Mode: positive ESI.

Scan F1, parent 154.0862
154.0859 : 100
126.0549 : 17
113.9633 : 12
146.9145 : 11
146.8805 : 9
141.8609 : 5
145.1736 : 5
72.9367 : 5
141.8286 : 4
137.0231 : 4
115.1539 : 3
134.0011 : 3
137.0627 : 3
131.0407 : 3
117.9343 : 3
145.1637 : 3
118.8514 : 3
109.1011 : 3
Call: Composition C8H12NO2+; not identified further. Eluted at 98 s.

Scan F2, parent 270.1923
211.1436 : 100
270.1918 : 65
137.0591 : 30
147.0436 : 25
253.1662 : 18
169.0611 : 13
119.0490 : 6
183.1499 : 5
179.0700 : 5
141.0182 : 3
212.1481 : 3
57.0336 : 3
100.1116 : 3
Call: Ion C12H24N5O2+, likely [M+H]+ of C12H23N5O2; structure open. Confidence 0.79. Eluted at 98 s.
Candidates for C12H23N5O2 [M+H]+, with the chance of each: cyclo(L-Leu-Arg), CC(C)CC1NC(=O)C(CCCNC(=N)N)NC1=O 0.46; CCC(C)C1NC(=O)C(CCCNC(=N)N)NC1=O (in silico) 0.03; none of these 0.51
Fragment ions: m/z 119.0490 C8H7O+ loss of C4H17N5O; m/z 137.0591 C8H9O2+ loss of C4H15N5; m/z 147.0436 C9H7O2+ loss of C3H17N5; m/z 183.1499 C10H19N2O+ loss of C2H5N3O; m/z 211.1436 C11H19N2O2+ loss of CH5N3; m/z 253.1662 C12H21N4O2+ loss of NH3; m/z 270.1918 C12H24N5O2+ precursor

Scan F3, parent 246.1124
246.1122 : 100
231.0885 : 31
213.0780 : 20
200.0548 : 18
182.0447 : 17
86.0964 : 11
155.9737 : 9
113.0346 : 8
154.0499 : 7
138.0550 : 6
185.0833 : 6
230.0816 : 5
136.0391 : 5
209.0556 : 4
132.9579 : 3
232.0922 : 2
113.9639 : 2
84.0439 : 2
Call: Tentative composition C14H16NO3+. Confidence 0.86. Eluted at 98 s.
Fragment ions: m/z 84.0439 C4H6NO+ loss of C10H10O2; m/z 136.0391 C7H6NO2+ loss of C7H10O; m/z 138.0550 C7H8NO2+ loss of C7H8O; m/z 154.0499 C7H8NO3+ loss of C7H8; m/z 185.0833 C12H11NO+•; m/z 213.0780 C13H11NO2+•; m/z 230.0816 C13H12NO3+ loss of CH4; m/z 231.0885 C13H13NO3+•; m/z 246.1122 C14H16NO3+ precursor

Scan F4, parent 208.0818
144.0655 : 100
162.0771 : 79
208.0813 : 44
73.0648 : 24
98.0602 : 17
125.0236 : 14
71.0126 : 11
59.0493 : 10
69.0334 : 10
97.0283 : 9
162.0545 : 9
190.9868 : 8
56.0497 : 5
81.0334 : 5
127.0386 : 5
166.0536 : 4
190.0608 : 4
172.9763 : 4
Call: Ion C7H14NO6+, likely [M+H]+ of C7H13NO6; structure open. Confidence 0.70. Eluted at 98 s.
Candidates for C7H13NO6 [M+H]+, with the chance of each: O=C(O)C1NC(CO)C(O)C(O)C1O 0.10; none of these 0.90
Fragment ions: m/z 56.0497 C3H6N+ loss of C4H8O6; m/z 59.0493 C3H7O+ loss of C4H7NO5; m/z 69.0334 C4H5O+ loss of C3H9NO5; m/z 71.0126 C3H3O2+ loss of C4H11NO4; m/z 73.0648 C4H9O+ loss of C3H5NO5; m/z 81.0334 C5H5O+ loss of C2H9NO5; m/z 97.0283 C5H5O2+ loss of C2H9NO4; m/z 98.0602 C5H8NO+ loss of C2H6O5; m/z 125.0236 C6H5O3+ loss of CH9NO3; m/z 127.0386 C6H7O3+ loss of CH7NO3; m/z 144.0655 C6H10NO3+ loss of CH2O2 + H2O; m/z 208.0813 C7H14NO6+ precursor

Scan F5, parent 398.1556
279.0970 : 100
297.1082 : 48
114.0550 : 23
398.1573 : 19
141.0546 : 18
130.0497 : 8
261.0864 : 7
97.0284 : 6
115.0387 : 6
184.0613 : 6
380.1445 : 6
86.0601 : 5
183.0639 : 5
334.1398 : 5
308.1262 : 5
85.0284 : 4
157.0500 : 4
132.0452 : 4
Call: Tentative composition C17H24N3O8+. Confidence 0.62. Eluted at 98 s.
Fragment ions: m/z 85.0284 C4H5O2+; m/z 86.0601 C4H8NO+; m/z 97.0284 C5H5O2+; m/z 114.0550 C5H8NO2+; m/z 115.0387 C5H7O3+; m/z 130.0497 C5H8NO3+; m/z 141.0546 C7H9O3+; m/z 261.0864 C13H13N2O4+ loss of C4H11NO4; m/z 279.0970 C13H15N2O5+ loss of C4H9NO3; m/z 297.1082 C13H17N2O6+ loss of C4H7NO2; m/z 334.1398 C16H20N3O5+ loss of CH2O2 + H2O; m/z 380.1445 C17H22N3O7+ loss of H2O; m/z 398.1573 C17H24N3O8+ precursor

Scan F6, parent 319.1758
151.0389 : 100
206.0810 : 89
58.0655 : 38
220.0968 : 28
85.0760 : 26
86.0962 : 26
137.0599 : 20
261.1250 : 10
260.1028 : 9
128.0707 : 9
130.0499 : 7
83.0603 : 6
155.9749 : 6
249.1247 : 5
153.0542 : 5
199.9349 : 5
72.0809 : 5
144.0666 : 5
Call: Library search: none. Formula candidates: C16H23N4O3+ (85% of fragment height). Low-mass fragments fit 130.0499 C5H8NO3+, 128.0707 C6H10NO2+, 86.0962 C5H12N+, 85.0760 C4H9N2+, 83.0603 C4H7N2+, 58.0655 C3H8N+. Possible markers: 86.0962 (leucine or isoleucine immonium). Eluted at 99 s.

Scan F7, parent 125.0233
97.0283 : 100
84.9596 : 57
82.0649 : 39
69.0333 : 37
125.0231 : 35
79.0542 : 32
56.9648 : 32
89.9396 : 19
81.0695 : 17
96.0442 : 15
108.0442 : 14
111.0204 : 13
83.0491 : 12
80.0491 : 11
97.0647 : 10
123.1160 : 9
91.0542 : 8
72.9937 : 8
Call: Ion C6H5O3+, likely [M+H]+ of C6H4O3; structure open. Eluted at 99 s.

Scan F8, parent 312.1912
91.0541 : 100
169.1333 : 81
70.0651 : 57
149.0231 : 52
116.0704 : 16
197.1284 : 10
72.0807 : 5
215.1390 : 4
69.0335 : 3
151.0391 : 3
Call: Tentatively Pro-Val-Pro, CC(C)C(NC(=O)C1CCCN1)C(=O)N1CCCC1C(=O)O or a related isomer (C15H25N3O4, [M+H]+). Confidence 0.51. Eluted at 99 s.
Candidates for C15H25N3O4 [M+H]+, with the chance of each: Pro-Val-Pro, CC(C)C(NC(=O)C1CCCN1)C(=O)N1CCCC1C(=O)O 0.41; Val-pro-pro, CC(C)C(N)C(=O)N1CCCC1C(=O)N1CCCC1C(=O)O 0.10; none of these 0.49
Fragment ions: m/z 70.0651 C4H8N+; m/z 72.0807 C4H10N+; m/z 91.0541 C7H7+; m/z 116.0704 C5H10NO2+ loss of C10H16N2O2; m/z 149.0231 C8H5O3+ loss of C7H21N3O; m/z 169.1333 C9H17N2O+ loss of C6H9NO3; m/z 197.1284 C10H17N2O2+ loss of C5H9NO2; m/z 215.1390 C10H19N2O3+ loss of C5H7NO

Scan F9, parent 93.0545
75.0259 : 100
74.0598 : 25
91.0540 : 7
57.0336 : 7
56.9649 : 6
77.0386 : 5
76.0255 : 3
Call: Composition C3H9O3+; not identified further. This scan alone may not settle the call. Much of the strong signal is not assigned to this ion. Eluted at 100 s.

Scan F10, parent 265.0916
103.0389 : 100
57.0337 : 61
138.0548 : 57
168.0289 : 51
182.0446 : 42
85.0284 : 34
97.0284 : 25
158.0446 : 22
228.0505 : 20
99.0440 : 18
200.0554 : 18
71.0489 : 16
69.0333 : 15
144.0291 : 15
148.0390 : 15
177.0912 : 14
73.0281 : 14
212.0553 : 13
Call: Composition C10H17O8+; not identified further. This scan alone may not settle the call. Confidence 0.97. Eluted at 100 s.
Fragment ions: m/z 57.0337 C3H5O+; m/z 69.0333 C4H5O+ loss of C6H12O7; m/z 71.0489 C4H7O+ loss of C6H10O7; m/z 73.0281 C3H5O2+ loss of C7H12O6; m/z 85.0284 C4H5O2+ loss of C6H12O6; m/z 97.0284 C5H5O2+ loss of C5H12O6; m/z 99.0440 C5H7O2+ loss of C5H10O6; m/z 103.0389 C4H7O3+ loss of C6H10O5

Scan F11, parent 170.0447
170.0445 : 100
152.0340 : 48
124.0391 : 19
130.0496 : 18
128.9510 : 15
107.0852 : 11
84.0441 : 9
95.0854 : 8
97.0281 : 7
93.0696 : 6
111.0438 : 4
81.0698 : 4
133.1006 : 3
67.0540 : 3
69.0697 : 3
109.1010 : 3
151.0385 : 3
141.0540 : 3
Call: Ion C7H8NO4+, likely [M+H]+ of C7H7NO4; structure open. Confidence 0.80. Eluted at 100 s.
Fragment ions: m/z 67.0540 C5H7+ loss of C2HNO4; m/z 84.0441 C4H6NO+ loss of C3H2O3; m/z 97.0281 C5H5O2+ loss of C2H3NO2; m/z 111.0438 C6H7O2+ loss of CHNO2; m/z 124.0391 C6H6NO2+ loss of CH2O2; m/z 152.0340 C7H6NO3+ loss of H2O; m/z 170.0445 C7H8NO4+ precursor

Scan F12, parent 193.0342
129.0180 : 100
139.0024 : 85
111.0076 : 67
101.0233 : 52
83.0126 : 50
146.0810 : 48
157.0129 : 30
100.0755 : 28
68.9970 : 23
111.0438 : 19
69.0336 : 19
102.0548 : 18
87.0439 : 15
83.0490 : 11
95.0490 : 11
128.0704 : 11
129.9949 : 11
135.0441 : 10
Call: Ion C6H9O7+, likely [M+H]+ of C6H8O7; structure open. This scan alone may not settle the call. Confidence 0.92. Eluted at 101 s.
Candidates for C6H8O7 [M+H]+, with the chance of each: Citric acid, O=C(O)CC(O)(CC(=O)O)C(=O)O 0.44; 2-(dioxiran-3-ylmethyl)-2-hydroxybutanedioic acid, O=C(O)CC(O)(CC1OO1)C(=O)O 0.05; 2-[(3R)-3,5,5-trihydroxy-2-oxooxolan-3-yl]acetic acid, O=C(O)CC1(O)CC(O)(O)OC1=O 0.03; none of these 0.48
Fragment ions: m/z 68.9970 C3HO2+ loss of C3H8O5; m/z 69.0336 C4H5O+ loss of C2H4O6; m/z 83.0126 C4H3O2+ loss of C2H6O5; m/z 87.0439 C4H7O2+ loss of C2H2O5; m/z 101.0233 C4H5O3+ loss of C2H4O4; m/z 111.0076 C5H3O3+ loss of CH6O4; m/z 129.0180 C5H5O4+ loss of CH2O2 + H2O; m/z 157.0129 C6H5O5+ loss of 2 H2O

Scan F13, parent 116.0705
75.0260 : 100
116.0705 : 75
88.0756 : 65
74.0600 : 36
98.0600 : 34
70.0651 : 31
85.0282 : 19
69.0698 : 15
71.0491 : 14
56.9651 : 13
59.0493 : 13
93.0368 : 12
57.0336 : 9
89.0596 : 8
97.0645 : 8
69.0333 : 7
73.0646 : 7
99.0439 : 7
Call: Ion C5H10NO2+, likely [M+H]+ of C5H9NO2; structure open. Confidence 0.86. Eluted at 101 s.
Fragment ions: m/z 57.0336 C3H5O+ loss of C2H5NO; m/z 59.0493 C3H7O+ loss of C2H3NO; m/z 69.0333 C4H5O+ loss of CH5NO; m/z 70.0651 C4H8N+ loss of CH2O2; m/z 71.0491 C4H7O+ loss of CH3NO; m/z 73.0646 C4H9O+ loss of HNCO; m/z 74.0600 C3H8NO+ loss of C2H2O; m/z 85.0282 C4H5O2+ loss of CH5N; m/z 88.0756 C4H10NO+ loss of CO; m/z 89.0596 C4H9O2+ loss of HCN; m/z 98.0600 C5H8NO+ loss of H2O; m/z 99.0439 C5H7O2+ loss of NH3; m/z 116.0705 C5H10NO2+ precursor

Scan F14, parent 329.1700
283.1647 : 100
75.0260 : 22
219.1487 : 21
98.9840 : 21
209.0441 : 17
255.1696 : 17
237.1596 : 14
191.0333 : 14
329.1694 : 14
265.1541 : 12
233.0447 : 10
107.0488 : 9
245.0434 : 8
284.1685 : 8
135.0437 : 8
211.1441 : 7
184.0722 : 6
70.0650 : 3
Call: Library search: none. Formula candidates: C15H25N2O6+ (63% of fragment height). The first would be C15H24N2O6 as [M+H]+. Under C15H25N2O6+: assigned ions: 283.1647 C14H23N2O4+, 265.1541 C14H21N2O3+, 255.1696 C13H23N2O3+, 237.1596 C13H21N2O2+, 219.1487 C13H19N2O+, 211.1441 C11H19N2O2+, 135.0437 C8H7O2+, 107.0488 C7H7O+. Mass differences fit CH2O2 to 283.1647, CH2O2 + H2O to 265.1541, C2H2O3 to 255.1696. Eluted at 102 s.

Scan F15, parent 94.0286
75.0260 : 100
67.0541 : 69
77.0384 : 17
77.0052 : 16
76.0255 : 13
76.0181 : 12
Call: Tentative composition C5H4NO+. This ion alone may not settle the call. Eluted at 103 s.

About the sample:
Listed for the study as a whole: Aspergillaceae sp., Meruliaceae sp.
Mass spectrometer: Q Exactive Plus
Preparation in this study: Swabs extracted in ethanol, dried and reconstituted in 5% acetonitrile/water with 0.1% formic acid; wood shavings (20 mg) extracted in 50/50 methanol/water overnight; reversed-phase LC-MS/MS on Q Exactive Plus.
Material: unwetted wood shavings
Extract: 50/50 methanol/water
Study: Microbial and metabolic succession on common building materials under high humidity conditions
